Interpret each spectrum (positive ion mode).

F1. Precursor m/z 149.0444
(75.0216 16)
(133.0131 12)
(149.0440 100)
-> The ion is C6H13S2+. This scan alone may not settle the call. tR 2.4 min.

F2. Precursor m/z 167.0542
(84.9566 3)
(129.9922 3)
(130.0236 3)
(133.0490 3)
(137.0209 3)
(142.0471 3)
(147.0726 4)
(149.0438 30) C5H9O5+ (loss of H2O)
(150.0166 2)
(151.0229 8) C4H7O6+ (loss of CH4)
(152.0241 3)
(154.0711 4)
(158.0237 4)
(167.0543 100) C5H11O6+ precursor
-> Ion formula probably C5H11O6+. This scan alone may not settle the call. Confidence 0.88. tR 2.4 min.

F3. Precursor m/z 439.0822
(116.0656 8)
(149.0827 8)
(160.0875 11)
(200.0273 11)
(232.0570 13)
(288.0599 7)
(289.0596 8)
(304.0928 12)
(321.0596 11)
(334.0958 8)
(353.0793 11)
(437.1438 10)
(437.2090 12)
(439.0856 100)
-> The ion is C17H20NaO12+. This ion alone may not settle the call. tR 2.3 min.

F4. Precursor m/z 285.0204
(79.0202 9) C2H7OS+
(108.0426 14)
(133.0989 11)
(141.0209 9)
(156.0109 89) C6H6NO2S+
(157.0183 10) C4H5N4OS+
(175.1162 9)
(177.0557 15)
(221.1153 10)
(231.0257 11)
(251.1106 8)
(260.0941 8)
(273.0675 9)
(285.0188 100) C10H10ClN4O2S+ precursor
-> [M+H]+ of C10H9ClN4O2S; best candidate, uncertain: Sulfachloropyridazine, Nc1ccc(S(=O)(=O)Nc2ccc(Cl)nn2)cc1. Confidence 0.57. tR 2.1 min.
Chance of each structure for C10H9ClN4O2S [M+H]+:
- Sulfachloropyridazine, Nc1ccc(S(=O)(=O)Nc2ccc(Cl)nn2)cc1, p=0.57
- Sulfaclozine, Nc1ccc(S(=O)(=O)Nc2cncc(Cl)n2)cc1, p=0.27
- something else, p=0.16

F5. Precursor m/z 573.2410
(146.0598 4) C9H8NO+
(147.0397 5) C4H7N2O4+
(160.0772 7)
(175.0344 3) C5H7N2O5+
(205.1344 5) C12H17N2O+
(207.0638 14) C11H11O4+
(208.0723 2)
(293.0515 2)
(324.1229 3) C19H18NO4+
(325.1196 2) C18H17N2O4+
(348.1287 2) C14H22NO9+
(351.1024 3) C12H19N2O10+
(366.1298 7)
(573.2462 100) C29H37N2O10+ precursor
-> Ion formula probably C29H37N2O10+. This scan alone may not settle the call. Confidence 0.73. tR 2.4 min.

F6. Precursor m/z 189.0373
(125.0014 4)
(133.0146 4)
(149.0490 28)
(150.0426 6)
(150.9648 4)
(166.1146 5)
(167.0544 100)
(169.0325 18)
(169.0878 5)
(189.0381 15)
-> Likely siloxane background ion. Confidence 0.95. tR 2.4 min.

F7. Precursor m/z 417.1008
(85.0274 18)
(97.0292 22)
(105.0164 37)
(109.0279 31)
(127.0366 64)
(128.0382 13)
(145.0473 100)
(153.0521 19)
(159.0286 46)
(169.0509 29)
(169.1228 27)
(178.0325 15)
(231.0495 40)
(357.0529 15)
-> Ion formula probably C17H21O12+. tR 2.4 min.

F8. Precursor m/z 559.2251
(119.0473 14) C8H7O+
(145.0255 12)
(147.0449 14) C9H7O2+
(160.0764 30) C10H10NO+
(173.0578 10) C11H9O2+
(175.0374 15) C10H7O3+
(177.0524 58) C10H9O3+
(191.1174 12) C11H15N2O+
(207.0621 61) C6H11N2O6+
(208.0658 13)
(262.0794 9)
(283.0568 10)
(324.1203 11) C19H18NO4+
(559.2238 100)
-> C28H35N2O10+; most likely C28H34N2O10 as [M+H]+. No structure assigned. This scan alone may not settle the call. Confidence 0.75. tR 2.4 min.
Chance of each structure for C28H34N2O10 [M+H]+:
- CNCCc1c[nH]c2ccc(OC3OC(COC(=O)C=Cc4cc(OC)c(O)c(OC)c4)C(O)C(O)C3O)cc12 (in silico), p=0.12
- something else, p=0.88

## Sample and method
Organism: Citrus sinensis
MS platform: maXis 4G
Material: leaf
Extract: ethanol (100%)
Project: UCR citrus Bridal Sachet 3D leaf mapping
Keywords: citrus, orange, HLB, greening, leaf
